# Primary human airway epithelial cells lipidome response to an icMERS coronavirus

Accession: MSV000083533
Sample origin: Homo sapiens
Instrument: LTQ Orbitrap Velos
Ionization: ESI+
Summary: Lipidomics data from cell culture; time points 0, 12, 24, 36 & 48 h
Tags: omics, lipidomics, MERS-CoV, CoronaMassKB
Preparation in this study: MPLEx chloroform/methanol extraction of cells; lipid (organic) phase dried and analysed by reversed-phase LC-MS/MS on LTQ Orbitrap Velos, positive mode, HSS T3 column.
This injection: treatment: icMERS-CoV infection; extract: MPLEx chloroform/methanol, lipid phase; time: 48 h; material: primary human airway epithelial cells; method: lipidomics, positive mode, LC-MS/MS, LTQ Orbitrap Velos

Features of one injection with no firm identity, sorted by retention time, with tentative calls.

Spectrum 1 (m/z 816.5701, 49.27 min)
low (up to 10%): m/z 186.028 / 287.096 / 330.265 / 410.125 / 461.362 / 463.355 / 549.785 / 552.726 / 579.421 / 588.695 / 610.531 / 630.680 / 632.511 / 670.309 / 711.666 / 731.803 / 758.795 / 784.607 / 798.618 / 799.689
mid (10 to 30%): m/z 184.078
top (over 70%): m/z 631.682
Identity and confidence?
Tentative composition C44H83NO10P+. Much of the strong signal is not assigned to this ion.

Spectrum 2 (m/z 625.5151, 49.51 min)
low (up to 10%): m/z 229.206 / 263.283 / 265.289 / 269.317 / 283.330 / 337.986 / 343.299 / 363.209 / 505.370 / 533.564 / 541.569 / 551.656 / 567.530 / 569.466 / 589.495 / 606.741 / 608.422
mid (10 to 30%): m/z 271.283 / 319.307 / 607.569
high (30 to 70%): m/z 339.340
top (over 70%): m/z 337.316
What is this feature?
Composition C41H69O4+; not identified further. A better scan would help confirm this. Much of the strong signal is not assigned to this ion.

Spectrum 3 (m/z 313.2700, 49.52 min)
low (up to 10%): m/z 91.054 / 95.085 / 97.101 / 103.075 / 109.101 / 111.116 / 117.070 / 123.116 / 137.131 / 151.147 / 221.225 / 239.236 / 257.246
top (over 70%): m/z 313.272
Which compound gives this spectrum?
Probably MG 16:0, C19H38O4, as [M+H-H2O]+. (p = 0.74).
Annotated peaks: m/z 91.054 C7H7+; m/z 95.085 C7H11+; m/z 97.101 C7H13+; m/z 103.075 C5H11O2+; m/z 109.101 C8H13+; m/z 111.116 C8H15+; m/z 117.070 C9H9+ loss of C10H28O3; m/z 123.116 C9H15+ loss of C10H22O3; m/z 137.131 C10H17+ loss of C9H20O3; m/z 151.147 C11H19+ loss of C8H18O3; m/z 221.225 C16H29+ loss of C3H8O3; m/z 239.236 C16H31O+ loss of C3H6O2; m/z 257.246 C16H33O2+ loss of C3H4O; m/z 313.272 precursor

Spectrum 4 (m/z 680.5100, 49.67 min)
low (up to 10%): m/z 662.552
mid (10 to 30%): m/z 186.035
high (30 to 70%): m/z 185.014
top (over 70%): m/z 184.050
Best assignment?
Candidate ion formulas, none certain: C36H76NO6P2+ (score 0.18, explains 82%). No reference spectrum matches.

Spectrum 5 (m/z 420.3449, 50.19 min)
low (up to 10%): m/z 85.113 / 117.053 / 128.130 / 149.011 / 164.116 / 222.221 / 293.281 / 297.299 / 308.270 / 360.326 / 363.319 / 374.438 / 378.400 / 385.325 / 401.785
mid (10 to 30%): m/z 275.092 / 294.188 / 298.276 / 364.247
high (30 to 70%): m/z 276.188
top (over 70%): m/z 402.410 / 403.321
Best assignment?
Tentative composition C26H46NO3+. Much of the strong signal is not assigned to this ion.

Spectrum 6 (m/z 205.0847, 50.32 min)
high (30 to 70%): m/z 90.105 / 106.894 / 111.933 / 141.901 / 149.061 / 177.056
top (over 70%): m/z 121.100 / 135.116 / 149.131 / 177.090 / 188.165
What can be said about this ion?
Tentative composition C12H13O3+.

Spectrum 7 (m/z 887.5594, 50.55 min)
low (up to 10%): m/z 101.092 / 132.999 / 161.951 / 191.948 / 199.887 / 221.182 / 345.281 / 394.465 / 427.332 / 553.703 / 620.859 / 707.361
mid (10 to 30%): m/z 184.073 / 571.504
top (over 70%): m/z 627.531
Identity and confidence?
Probably PI 38:4, C47H83O13P, as [M+H]+. (p = 0.77).
Annotated peaks: m/z 184.073 C9H12O4+•; m/z 571.504 C38H67O3+; m/z 627.531 C41H71O4+

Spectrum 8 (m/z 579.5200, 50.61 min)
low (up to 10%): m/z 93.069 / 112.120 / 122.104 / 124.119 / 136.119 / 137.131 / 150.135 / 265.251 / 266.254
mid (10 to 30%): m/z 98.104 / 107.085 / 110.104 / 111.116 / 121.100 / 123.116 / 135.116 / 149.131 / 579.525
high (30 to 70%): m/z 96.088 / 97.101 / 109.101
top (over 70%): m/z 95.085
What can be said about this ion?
Small ions: 149.131 C11H17+, 137.131 C10H17+, 135.116 C10H15+, 123.116 C9H15+, 121.100 C9H13+, 111.116 C8H15+, 109.101 C8H13+, 107.085 C8H11+, 97.101 C7H13+, 95.085 C7H11+, 93.069 C7H9+. No confident formula. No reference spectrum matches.
